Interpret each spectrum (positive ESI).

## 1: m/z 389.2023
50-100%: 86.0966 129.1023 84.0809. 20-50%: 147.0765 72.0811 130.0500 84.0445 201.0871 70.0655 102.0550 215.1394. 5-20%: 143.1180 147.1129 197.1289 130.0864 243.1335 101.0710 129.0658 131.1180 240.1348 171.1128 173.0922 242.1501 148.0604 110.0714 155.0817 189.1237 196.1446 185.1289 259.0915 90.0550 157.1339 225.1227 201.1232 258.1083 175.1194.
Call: C16H29N4O7+; most likely C16H28N4O7 as [M+H]+. No structure assigned. This scan alone may not settle the call. (p = 0.83). RT = 23 s.
Possible structures for C16H28N4O7 [M+H]+ (probability): Ile-Gln-Glu, CCC(C)C(N)C(=O)NC(CCC(N)=O)C(=O)NC(CCC(=O)O)C(=O)O, p=0.05; Leu-Gln-Glu, CC(C)CC(N)C(=O)NC(CCC(N)=O)C(=O)NC(CCC(=O)O)C(=O)O, p=0.03; Ile-Glu-Gln, CCC(C)C(N)C(=O)NC(CCC(=O)O)C(=O)NC(CCC(N)=O)C(=O)O, p=0.03; not listed, p=0.89

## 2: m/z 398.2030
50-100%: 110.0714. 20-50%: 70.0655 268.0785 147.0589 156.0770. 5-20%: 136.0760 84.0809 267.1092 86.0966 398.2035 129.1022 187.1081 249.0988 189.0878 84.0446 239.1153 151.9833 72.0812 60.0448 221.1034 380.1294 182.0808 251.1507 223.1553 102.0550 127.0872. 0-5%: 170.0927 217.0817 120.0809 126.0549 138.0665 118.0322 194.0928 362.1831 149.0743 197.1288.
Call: Tentatively CC(C)CC(NC(=O)C(N)Cc1cnc[nH]1)C(=O)NC(CCC(=O)O)C(=O)O or a related isomer (C17H27N5O6, [M+H]+). (p = 0.52). RT = 25 s

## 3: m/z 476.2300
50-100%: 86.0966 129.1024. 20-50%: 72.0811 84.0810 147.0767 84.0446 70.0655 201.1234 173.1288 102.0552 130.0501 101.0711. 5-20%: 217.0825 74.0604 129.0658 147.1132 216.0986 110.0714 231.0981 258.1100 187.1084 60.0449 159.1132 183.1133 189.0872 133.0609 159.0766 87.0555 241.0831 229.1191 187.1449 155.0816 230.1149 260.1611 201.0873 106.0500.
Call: Small ions: 173.1288 C8H17N2O2+, 147.0767 C5H11N2O3+, 102.0552 C4H8NO2+, 86.0966 C5H12N+, 84.0810 C5H10N+, 84.0446 C4H6NO+, 72.0811 C4H10N+, 70.0655 C4H8N+. RT = 25 s

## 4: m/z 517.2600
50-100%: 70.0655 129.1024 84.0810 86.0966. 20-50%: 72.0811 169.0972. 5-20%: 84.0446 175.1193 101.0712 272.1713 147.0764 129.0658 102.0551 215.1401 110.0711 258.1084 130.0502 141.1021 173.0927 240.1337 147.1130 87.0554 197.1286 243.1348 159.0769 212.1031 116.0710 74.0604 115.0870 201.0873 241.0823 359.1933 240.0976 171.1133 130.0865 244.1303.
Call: C21H37N6O9+; most likely C21H36N6O9 as [M+H]+. No structure assigned. This scan alone may not settle the call. (p = 0.81). RT = 25 s.
Possible structures for C21H36N6O9 [M+H]+ (probability): CC(C)C(NC(=O)C(N)CO)C(=O)NC(CC(N)=O)C(=O)N1CCCC1C(=O)NC(C(=O)O)C(C)O (in silico), p=0.11; not listed, p=0.89

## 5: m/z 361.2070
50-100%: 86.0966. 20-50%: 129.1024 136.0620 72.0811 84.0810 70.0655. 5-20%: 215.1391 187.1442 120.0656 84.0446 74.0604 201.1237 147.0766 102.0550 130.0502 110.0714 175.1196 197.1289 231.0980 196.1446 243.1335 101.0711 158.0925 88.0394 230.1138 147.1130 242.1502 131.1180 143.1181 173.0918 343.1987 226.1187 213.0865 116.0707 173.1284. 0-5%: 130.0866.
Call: Tentatively Leu-Gln-Thr, CC(C)CC(N)C(=O)NC(CCC(N)=O)C(=O)NC(C(=O)O)C(C)O or a related isomer (C15H28N4O6, [M+H]+). (p = 0.52). RT = 26 s.
Possible structures for C15H28N4O6 [M+H]+ (probability): Leu-Gln-Thr, CC(C)CC(N)C(=O)NC(CCC(N)=O)C(=O)NC(C(=O)O)C(C)O, p=0.33; Leu-Thr-Gln, CC(C)CC(N)C(=O)NC(C(=O)NC(CCC(N)=O)C(=O)O)C(C)O, p=0.05; Ile-Gln-Thr, CCC(C)C(N)C(=O)NC(CCC(N)=O)C(=O)NC(C(=O)O)C(C)O, p=0.05; not listed, p=0.57

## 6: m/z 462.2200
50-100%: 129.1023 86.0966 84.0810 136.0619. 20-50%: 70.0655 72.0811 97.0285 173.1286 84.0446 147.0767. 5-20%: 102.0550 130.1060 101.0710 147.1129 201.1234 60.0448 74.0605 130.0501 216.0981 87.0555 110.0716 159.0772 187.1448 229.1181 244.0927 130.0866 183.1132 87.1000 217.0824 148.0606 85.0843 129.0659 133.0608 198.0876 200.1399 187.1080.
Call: Fragment formulas: 136.0619 C5H6N5+, 86.0966 C5H12N+, 84.0810 C5H10N+, 70.0655 C4H8N+. Ion formula probably C18H32N5O9+. (p = 0.72). RT = 26 s

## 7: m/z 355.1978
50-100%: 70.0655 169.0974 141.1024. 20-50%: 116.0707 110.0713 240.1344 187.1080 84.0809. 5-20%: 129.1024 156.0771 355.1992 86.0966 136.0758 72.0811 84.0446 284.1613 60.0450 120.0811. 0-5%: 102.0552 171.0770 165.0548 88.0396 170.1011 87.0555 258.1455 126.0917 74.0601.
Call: Fragments: 169.0974 C8H13N2O2+, 141.1024 C7H13N2O+, 116.0707 C5H10NO2+, 70.0655 C4H8N+. Tentatively CC(N)C(=O)N1CCCC1C(=O)NC(C)C(=O)N1CCCC1C(=O)O or a related isomer (C16H26N4O5, [M+H]+). Likely class: Polypeptides. (p = 0.55). RT = 26 s.
Possible structures for C16H26N4O5 [M+H]+ (probability): CC(N)C(=O)N1CCCC1C(=O)NC(C)C(=O)N1CCCC1C(=O)O, p=0.55; not listed, p=0.45

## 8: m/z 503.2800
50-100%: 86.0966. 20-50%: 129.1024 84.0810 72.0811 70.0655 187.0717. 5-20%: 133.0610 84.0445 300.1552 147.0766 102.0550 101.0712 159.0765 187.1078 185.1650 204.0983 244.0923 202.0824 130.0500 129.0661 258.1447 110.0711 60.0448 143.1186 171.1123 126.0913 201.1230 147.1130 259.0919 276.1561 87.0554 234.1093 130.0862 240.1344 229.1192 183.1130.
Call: Ion formula probably C21H39N6O8+. This ion alone may not settle the call. (p = 0.59). RT = 27 s

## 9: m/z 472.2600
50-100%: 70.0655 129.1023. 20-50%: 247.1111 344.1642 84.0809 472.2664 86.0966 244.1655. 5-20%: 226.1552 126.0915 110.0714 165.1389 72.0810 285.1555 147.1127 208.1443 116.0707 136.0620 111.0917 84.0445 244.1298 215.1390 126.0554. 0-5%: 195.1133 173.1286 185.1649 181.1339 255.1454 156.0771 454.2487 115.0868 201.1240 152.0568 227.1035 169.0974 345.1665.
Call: Ion formula probably C20H35N6O7+. The selected precursor is its M+1 isotope peak. (p = 0.65). RT = 27 s

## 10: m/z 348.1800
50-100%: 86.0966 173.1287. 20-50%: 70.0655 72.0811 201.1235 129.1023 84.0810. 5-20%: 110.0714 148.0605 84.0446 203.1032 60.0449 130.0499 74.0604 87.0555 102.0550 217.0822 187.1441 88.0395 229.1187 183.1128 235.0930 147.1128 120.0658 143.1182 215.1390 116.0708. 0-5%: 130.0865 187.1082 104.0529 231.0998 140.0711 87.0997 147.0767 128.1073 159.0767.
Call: Small ions: 173.1287 C8H17N2O2+, 110.0714 C5H8N3+, 86.0966 C5H12N+, 84.0810 C5H10N+, 84.0446 C4H6NO+, 72.0811 C4H10N+, 70.0655 C4H8N+, 60.0449 C2H6NO+. RT = 27 s

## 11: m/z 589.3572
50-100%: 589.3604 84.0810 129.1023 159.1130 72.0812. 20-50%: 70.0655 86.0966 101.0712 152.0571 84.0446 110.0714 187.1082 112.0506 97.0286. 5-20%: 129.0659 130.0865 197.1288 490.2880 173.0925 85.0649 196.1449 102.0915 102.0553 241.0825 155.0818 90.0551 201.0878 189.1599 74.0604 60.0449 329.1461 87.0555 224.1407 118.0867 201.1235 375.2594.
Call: Small ions: 159.1130 C7H15N2O2+, 110.0714 C5H8N3+, 101.0712 C4H9N2O+, 86.0966 C5H12N+, 84.0810 C5H10N+, 84.0446 C4H6NO+, 72.0812 C4H10N+, 70.0655 C4H8N+. RT = 27 s

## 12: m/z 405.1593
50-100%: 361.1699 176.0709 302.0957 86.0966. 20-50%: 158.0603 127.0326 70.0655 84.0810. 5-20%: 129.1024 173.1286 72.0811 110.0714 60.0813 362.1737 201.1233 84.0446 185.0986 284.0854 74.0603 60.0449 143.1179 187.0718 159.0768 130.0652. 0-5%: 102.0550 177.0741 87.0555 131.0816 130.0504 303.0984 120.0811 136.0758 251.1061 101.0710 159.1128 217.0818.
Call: Mass differences fit CO2 to 361.1699. Small ions: 173.1286 C8H17N2O2+, 110.0714 C5H8N3+, 86.0966 C5H12N+, 84.0810 C5H10N+, 84.0446 C4H6NO+, 72.0811 C4H10N+, 70.0655 C4H8N+, 60.0813 C3H10N+. Tentative formulas, best first: C19H25N4O4S+, score 0.45. RT = 29 s

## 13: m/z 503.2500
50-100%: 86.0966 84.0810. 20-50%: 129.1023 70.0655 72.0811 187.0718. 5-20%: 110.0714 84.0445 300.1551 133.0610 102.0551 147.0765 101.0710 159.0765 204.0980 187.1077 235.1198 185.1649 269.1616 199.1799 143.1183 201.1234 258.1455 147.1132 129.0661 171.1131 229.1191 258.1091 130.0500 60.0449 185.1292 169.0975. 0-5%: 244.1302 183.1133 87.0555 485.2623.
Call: Small ions: 147.0765 C5H11N2O3+, 110.0714 C5H8N3+, 102.0551 C4H8NO2+, 86.0966 C5H12N+, 84.0810 C5H10N+, 84.0445 C4H6NO+, 72.0811 C4H10N+, 70.0655 C4H8N+. Tentative formulas, best first: C25H35N4O7+, score 0.11. RT = 29 s

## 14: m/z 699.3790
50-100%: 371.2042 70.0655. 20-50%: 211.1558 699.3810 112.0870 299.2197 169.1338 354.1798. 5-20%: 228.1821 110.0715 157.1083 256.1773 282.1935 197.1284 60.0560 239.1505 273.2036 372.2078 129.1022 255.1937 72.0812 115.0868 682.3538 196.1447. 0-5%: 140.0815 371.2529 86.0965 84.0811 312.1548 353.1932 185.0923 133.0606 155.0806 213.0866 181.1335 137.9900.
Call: Small ions: 169.1338 C9H17N2O+, 157.1083 C6H13N4O+, 115.0868 C5H11N2O+, 112.0870 C5H10N3+, 110.0715 C5H8N3+, 72.0812 C4H10N+, 70.0655 C4H8N+. RT = 29 s

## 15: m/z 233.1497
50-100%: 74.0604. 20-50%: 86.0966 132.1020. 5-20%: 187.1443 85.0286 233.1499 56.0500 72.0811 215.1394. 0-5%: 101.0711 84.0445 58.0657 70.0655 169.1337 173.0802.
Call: Mass differences fit CH2O2 to 187.1443. C10H21N2O4+; most likely C10H20N2O4 as [M+H]+. No structure assigned. Likely class: Carboxylic acids and derivatives. (p = 0.98). RT = 30 s.
Possible structures for C10H20N2O4 [M+H]+ (probability): Threonylleucine, CC(C)CC(NC(=O)C(N)C(C)O)C(=O)O, p=0.30; Thr-Ile, CCC(C)C(NC(=O)C(N)C(C)O)C(=O)O, p=0.10; not listed, p=0.60

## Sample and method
Species: Mus musculus
Mass spectrometer: Q Exactive
Method: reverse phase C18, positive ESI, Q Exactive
Extract: methanol-water (1:1)
Dataset: ABX 3D Mouse Plates 1-16
Tags: 3DMouse
